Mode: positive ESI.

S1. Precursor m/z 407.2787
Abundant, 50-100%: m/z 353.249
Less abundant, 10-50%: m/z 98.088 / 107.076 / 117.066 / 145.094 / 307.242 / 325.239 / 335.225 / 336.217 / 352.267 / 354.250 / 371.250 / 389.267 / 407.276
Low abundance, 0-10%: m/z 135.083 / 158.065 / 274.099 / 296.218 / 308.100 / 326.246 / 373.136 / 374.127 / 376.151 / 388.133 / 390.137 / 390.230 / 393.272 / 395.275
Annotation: The ion is C24H39O5+. RT = 775 s

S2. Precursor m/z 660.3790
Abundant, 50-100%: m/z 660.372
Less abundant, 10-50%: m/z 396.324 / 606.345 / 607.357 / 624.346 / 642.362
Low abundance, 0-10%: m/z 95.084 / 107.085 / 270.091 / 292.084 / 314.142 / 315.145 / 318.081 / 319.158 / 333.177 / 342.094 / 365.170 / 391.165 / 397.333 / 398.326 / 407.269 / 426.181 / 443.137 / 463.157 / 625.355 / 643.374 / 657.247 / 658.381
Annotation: Precursor loses H2O to 642.362, 3 H2O to 606.345. By mass alone: 107.085 C8H11+. RT = 776 s

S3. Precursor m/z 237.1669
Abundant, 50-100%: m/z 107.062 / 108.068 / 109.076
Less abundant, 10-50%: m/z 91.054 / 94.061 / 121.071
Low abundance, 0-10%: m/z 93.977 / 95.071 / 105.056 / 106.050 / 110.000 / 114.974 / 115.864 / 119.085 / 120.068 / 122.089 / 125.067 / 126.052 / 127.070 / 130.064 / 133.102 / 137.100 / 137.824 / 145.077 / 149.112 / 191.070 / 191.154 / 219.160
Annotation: By mass alone: 119.085 C9H11+, 91.054 C7H7+. RT = 778 s

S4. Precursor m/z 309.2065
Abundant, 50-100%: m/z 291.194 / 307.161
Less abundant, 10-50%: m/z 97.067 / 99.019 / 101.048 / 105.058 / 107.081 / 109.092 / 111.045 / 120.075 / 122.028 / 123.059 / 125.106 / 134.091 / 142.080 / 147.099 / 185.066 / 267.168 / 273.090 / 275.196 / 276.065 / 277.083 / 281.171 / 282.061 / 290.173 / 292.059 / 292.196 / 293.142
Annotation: Precursor loses H2O to 291.194. By mass alone: 107.081 C3H11N2O2+. RT = 782 s

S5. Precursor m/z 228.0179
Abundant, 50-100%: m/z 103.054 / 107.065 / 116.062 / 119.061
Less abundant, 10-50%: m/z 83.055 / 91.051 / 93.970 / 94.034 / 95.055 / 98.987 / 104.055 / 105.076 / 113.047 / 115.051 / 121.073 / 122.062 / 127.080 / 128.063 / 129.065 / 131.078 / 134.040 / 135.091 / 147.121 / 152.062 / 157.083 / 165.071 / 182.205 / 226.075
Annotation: Not annotated. RT = 785 s

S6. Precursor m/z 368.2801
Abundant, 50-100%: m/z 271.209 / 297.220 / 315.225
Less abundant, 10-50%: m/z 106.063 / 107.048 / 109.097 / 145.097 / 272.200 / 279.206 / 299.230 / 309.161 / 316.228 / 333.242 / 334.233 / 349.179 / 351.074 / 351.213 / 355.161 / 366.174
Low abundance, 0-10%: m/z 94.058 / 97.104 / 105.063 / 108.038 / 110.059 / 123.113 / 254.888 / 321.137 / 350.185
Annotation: The ion is C21H38NO4+. RT = 788 s

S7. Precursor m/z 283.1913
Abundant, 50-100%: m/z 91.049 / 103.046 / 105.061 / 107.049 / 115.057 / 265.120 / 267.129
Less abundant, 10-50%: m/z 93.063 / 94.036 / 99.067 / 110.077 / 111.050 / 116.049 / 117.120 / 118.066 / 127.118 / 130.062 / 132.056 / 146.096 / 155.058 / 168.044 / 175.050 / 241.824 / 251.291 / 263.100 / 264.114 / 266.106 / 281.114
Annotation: By mass alone: 146.096 C10H12N+, 116.049 C8H6N+, 107.049 C7H7O+. RT = 791 s

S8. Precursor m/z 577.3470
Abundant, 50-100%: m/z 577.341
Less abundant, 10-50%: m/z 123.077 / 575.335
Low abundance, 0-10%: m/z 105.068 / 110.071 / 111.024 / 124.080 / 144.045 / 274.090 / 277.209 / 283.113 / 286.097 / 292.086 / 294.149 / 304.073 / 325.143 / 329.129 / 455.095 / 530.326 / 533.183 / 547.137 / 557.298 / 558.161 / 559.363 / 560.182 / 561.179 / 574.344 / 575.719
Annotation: By mass alone: 110.071 C5H8N3+. RT = 794 s

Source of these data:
Source: Microbacteriaceae
Instrument: micrOTOF-Q II
Medium: A1 liquid medium
Setting: marine, Antarctica
Extract: ethyl acetate
Method: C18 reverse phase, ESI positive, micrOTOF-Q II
Insecticidal activity class: C
Material: bacterial culture extract
Title: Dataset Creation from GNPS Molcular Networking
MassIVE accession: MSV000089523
